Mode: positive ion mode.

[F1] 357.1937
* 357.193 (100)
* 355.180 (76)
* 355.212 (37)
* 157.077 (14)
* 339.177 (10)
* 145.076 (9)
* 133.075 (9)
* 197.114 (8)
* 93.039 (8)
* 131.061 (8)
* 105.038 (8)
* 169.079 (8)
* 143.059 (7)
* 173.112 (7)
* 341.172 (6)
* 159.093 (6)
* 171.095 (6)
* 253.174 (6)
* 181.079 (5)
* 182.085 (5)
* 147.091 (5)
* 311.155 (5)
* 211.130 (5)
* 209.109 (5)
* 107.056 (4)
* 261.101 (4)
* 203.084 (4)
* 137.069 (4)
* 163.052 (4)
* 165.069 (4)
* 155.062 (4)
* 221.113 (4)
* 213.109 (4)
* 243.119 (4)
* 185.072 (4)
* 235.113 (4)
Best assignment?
Low-mass fragments fit 147.091 C9H11N2+, 145.076 C9H9N2+, 131.061 C8H7N2+. Formula: undetermined. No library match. tR 3.7 min.

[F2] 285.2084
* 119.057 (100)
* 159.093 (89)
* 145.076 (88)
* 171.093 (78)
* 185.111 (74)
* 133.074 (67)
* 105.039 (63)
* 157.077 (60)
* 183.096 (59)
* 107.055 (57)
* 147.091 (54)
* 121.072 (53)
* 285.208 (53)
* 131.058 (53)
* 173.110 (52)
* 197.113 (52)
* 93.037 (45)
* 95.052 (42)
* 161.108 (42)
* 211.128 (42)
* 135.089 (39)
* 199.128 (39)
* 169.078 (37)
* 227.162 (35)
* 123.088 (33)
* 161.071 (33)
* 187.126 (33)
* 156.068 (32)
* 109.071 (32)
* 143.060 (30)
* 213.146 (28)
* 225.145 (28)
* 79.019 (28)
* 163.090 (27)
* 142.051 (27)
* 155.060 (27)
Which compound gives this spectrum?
Low-mass fragments fit 161.108 C10H13N2+, 147.091 C9H11N2+, 145.076 C9H9N2+. Formula: undetermined. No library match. tR 3.7 min.

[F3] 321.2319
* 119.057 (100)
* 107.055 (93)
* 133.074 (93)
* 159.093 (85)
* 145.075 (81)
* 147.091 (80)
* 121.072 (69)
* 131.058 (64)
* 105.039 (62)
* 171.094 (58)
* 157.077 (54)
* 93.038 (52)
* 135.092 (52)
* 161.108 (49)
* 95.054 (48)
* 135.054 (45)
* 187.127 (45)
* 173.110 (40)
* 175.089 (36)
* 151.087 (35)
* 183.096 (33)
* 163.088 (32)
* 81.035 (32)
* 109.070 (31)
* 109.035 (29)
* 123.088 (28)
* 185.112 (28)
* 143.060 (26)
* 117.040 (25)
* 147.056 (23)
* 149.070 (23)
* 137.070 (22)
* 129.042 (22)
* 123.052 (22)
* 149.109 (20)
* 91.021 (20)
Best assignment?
Low-mass fragments fit 135.092 C8H11N2+. Formula: undetermined. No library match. tR 3.7 min.

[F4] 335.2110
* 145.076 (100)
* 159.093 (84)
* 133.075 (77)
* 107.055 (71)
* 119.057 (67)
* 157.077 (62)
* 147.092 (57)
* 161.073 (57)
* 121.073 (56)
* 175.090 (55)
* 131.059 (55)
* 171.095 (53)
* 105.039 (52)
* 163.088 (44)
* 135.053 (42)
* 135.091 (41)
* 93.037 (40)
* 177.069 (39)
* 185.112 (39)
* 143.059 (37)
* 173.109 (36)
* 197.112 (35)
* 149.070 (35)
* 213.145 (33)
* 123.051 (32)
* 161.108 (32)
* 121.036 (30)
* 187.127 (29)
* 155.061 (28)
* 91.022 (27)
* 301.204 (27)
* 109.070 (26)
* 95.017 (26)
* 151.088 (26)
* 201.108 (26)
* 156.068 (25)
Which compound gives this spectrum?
Low-mass fragments fit 155.061 C10H7N2+, 147.092 C9H11N2+, 145.076 C9H9N2+. Formula: undetermined. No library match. tR 3.8 min.

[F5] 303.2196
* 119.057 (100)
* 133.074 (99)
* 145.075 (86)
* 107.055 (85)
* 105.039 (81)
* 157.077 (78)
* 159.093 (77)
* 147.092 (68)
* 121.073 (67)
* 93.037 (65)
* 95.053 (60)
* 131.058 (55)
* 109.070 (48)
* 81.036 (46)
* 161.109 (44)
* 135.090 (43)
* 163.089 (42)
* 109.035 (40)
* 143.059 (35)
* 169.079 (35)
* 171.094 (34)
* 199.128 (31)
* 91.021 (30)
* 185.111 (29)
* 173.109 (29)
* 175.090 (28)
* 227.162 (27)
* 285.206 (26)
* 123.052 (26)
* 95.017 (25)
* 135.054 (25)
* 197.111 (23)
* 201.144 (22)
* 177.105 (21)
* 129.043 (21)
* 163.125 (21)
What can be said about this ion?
Low-mass fragments fit 147.092 C9H11N2+. Formula: undetermined. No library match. tR 3.9 min.

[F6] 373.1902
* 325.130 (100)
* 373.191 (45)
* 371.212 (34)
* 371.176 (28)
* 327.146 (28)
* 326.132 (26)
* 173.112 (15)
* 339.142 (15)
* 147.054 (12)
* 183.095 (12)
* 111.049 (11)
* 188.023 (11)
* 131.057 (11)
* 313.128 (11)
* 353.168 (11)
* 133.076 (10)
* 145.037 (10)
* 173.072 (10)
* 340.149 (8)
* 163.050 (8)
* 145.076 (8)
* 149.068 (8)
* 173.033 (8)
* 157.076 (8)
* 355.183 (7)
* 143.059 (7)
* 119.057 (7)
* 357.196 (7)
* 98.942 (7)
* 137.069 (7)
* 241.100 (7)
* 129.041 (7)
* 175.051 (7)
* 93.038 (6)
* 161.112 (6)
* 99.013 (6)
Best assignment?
Low-mass fragments fit 157.076 C10H9N2+, 145.076 C9H9N2+, 133.076 C8H9N2+. Formula: undetermined. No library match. tR 3.9 min.

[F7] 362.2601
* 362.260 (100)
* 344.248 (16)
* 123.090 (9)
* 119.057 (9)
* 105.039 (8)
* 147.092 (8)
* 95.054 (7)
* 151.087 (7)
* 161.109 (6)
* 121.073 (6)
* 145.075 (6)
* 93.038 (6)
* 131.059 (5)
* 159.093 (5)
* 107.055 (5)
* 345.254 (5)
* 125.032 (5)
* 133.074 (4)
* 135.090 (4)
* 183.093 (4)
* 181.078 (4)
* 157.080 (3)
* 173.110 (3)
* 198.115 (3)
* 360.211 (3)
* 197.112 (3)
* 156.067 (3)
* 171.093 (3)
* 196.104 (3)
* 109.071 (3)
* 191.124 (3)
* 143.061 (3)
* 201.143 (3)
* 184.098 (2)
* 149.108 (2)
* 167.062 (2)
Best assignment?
Mass differences fit H2O to 344.248. Low-mass fragments fit 151.087 C8H11N2O+, 149.108 C9H13N2+. Formula: undetermined. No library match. tR 4.0 min.

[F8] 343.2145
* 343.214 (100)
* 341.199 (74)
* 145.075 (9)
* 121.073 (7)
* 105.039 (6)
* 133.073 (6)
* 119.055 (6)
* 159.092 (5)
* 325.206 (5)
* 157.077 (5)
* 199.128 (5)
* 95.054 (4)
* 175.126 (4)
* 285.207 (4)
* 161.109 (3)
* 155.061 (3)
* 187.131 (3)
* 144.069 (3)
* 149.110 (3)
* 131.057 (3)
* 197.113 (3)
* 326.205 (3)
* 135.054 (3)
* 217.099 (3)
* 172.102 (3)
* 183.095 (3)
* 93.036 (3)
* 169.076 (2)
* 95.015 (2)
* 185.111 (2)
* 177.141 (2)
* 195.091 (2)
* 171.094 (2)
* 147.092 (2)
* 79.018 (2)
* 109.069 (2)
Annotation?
Low-mass fragments fit 159.092 C10H11N2+. Ranked ion formulas (unconfirmed): C17H32N2O3P+ (48% of fragment height). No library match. tR 4.1 min.

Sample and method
Source: Sarcophyton glaucum
MS platform: maXis
Extract: dichloromethane-methanol (1:1)
Strain: S. glaucum clade F
Setting: Short Drop-Off
Latitude and longitude as deposited: 7.27 N, 134.53 E
Method: C18 reverse phase, ESI positive, maXis
Material: soft coral crude extract
Study: Sarcophyton coral samples from Palau
